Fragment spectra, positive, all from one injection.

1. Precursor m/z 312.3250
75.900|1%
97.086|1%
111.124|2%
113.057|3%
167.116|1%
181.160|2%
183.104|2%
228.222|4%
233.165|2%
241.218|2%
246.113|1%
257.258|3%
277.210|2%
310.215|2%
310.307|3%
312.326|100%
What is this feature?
Ion formula probably C20H42NO+. This scan alone may not settle the call. Retention time: 500 s.

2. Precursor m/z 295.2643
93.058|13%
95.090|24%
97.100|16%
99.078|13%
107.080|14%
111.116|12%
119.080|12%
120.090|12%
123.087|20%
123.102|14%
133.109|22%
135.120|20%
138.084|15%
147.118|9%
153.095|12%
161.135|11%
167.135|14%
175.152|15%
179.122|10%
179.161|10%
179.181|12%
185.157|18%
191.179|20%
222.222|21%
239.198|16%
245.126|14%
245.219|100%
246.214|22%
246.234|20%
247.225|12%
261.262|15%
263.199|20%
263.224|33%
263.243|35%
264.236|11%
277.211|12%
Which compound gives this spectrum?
Ion formula probably C19H35O2+. This scan alone may not settle the call. Much of the strong signal is not assigned to this ion. Retention time: 492 s.

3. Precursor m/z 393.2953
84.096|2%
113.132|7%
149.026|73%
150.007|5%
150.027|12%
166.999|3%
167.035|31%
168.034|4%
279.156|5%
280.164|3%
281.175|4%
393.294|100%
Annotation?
Ion formula probably C22H42NaO4+. Another ion of the same compound would help confirm this. Retention time: 502 s.

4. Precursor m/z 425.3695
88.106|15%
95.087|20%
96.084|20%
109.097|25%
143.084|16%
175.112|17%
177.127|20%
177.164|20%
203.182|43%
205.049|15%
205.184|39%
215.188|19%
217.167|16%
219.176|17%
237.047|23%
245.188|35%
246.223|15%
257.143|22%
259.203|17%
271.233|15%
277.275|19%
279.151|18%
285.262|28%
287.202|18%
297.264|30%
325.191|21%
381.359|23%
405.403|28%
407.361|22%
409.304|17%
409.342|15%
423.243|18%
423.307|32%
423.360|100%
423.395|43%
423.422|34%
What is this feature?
Mass differences fit H2O to 407.361. Small ions: 95.087 C7H11+. Formula: undetermined. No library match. Retention time: 498 s.

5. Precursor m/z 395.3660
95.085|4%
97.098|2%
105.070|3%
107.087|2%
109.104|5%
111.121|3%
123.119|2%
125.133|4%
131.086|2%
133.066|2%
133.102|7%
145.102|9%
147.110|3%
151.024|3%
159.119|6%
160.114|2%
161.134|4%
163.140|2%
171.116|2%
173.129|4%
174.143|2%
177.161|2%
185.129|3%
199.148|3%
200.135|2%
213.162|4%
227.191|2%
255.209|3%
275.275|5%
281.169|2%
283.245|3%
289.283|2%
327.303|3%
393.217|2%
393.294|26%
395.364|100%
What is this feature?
Ion formula probably C29H47+. Retention time: 503 s.

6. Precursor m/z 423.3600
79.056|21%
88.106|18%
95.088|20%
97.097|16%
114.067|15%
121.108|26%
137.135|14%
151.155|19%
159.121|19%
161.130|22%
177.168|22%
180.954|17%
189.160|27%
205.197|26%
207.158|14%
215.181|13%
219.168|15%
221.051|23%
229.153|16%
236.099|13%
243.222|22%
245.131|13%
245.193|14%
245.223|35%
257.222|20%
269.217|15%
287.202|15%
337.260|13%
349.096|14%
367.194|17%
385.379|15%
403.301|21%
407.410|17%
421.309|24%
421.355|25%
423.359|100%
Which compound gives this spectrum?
Ion formula probably C30H47O+. This scan alone may not settle the call. Much of the strong signal is not assigned to this ion. Retention time: 500 s.

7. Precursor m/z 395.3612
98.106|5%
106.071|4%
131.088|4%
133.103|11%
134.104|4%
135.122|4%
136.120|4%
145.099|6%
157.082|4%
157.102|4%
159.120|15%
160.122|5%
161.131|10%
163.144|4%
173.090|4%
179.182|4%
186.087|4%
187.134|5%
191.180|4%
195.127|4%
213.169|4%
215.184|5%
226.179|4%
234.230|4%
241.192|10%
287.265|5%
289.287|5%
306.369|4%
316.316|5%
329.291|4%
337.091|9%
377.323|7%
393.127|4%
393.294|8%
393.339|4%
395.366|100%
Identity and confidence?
Ion formula probably C29H47+. This scan alone may not settle the call. Retention time: 509 s.

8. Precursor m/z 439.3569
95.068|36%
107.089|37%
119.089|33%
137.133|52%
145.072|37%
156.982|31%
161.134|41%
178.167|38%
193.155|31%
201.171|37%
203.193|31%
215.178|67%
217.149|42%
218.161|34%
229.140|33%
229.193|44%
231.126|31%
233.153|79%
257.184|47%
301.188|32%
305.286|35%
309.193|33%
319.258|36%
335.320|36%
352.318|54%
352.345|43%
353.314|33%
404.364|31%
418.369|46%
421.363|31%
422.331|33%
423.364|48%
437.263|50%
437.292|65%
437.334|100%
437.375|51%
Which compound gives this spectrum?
Ion formula probably C30H47O2+. This scan alone may not settle the call. Retention time: 498 s.

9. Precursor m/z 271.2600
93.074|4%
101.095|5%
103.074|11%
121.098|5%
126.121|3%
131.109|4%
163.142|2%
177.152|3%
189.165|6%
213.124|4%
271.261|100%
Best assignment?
Ion formula probably C17H35O2+. This scan alone may not settle the call. Retention time: 510 s.

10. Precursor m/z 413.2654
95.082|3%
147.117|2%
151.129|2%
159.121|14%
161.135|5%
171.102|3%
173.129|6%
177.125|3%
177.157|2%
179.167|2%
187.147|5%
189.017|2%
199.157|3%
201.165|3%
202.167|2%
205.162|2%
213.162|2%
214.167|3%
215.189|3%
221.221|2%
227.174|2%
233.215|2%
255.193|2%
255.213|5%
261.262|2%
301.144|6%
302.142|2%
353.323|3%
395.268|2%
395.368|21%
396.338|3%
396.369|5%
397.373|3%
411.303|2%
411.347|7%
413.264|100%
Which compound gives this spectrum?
Ion formula probably C24H38NaO4+. This scan alone may not settle the call. Retention time: 503 s.

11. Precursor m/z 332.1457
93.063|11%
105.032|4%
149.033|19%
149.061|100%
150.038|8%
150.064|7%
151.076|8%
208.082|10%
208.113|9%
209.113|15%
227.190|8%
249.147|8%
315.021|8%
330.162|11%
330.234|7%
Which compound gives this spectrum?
C18H22NO5+; most likely C18H18O5 as [M+NH4]+. No structure assigned. This scan alone may not settle the call. Retention time: 495 s.
Annotated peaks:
249.147 = C15H21O3+ (C3HNO2 lost)
208.113 = C15H14N+ (C3H8O5 lost)
151.076 = C9H11O2+ (C9H11NO3 lost)
149.061 = C9H9O2+ (C9H13NO3 lost)
105.032 = C7H5O+
Possible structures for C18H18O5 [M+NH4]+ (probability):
Diethylene glycol dibenzoate, O=C(OCCOCCOC(=O)c1ccccc1)c1ccccc1 (32%)
not listed (68%)

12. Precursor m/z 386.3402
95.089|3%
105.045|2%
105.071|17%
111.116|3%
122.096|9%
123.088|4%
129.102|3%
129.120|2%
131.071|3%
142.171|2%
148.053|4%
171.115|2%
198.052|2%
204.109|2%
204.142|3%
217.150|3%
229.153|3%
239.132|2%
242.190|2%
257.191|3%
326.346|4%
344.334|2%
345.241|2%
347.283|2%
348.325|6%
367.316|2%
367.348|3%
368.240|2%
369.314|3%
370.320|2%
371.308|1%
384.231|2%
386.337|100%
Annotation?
C26H44NO+; most likely C26H43NO as [M+H]+. No structure assigned. Likely class: Fatty Acyls. Retention time: 492 s.
Annotated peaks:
386.337 = precursor
369.314 = C26H41O+ (NH3 lost)
348.325 = C23H42NO+ (C3H2 lost)
344.334 = C24H42N+ (C2H2O lost)
257.191 = C18H25O+ (C8H19N lost)
242.190 = C17H24N+ (C9H20O lost)
171.115 = C13H15+
122.096 = C8H12N+
111.116 = C8H15+
105.071 = C8H9+

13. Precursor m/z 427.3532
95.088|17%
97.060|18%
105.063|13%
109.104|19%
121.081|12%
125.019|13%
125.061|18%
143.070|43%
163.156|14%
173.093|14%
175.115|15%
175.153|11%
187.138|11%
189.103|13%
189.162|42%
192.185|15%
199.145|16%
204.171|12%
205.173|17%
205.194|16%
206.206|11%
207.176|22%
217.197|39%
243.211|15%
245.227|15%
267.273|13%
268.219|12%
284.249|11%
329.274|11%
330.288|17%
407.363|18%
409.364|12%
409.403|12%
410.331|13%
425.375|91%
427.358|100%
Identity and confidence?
Ion formula probably C29H47O2+. This scan alone may not settle the call. Much of the strong signal is not assigned to this ion. Retention time: 492 s.

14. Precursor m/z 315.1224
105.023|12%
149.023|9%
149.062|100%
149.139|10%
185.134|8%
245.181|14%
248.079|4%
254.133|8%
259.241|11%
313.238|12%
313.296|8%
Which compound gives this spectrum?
Ion formula probably C18H19O5+. This scan alone may not settle the call. Much of the strong signal is not assigned to this ion. Retention time: 493 s.

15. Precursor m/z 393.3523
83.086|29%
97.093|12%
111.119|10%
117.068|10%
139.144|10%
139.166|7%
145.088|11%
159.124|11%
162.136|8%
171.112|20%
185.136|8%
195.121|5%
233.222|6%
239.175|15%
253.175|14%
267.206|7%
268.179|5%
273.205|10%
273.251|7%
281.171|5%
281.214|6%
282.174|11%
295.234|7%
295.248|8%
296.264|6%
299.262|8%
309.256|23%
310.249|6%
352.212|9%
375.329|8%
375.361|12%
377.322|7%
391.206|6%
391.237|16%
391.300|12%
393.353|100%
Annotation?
Small ions: 111.119 C8H15+, 83.086 C6H11+. Formula: undetermined. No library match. Retention time: 498 s.

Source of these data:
Source given for the study: environmental samples
MS platform: maXis
Sample: material: soil swab near human cadaver; setting: semi-arid steppe facility; method: reverse phase C18, positive ESI, maXis II; treatment: cadaver decomposition
Project: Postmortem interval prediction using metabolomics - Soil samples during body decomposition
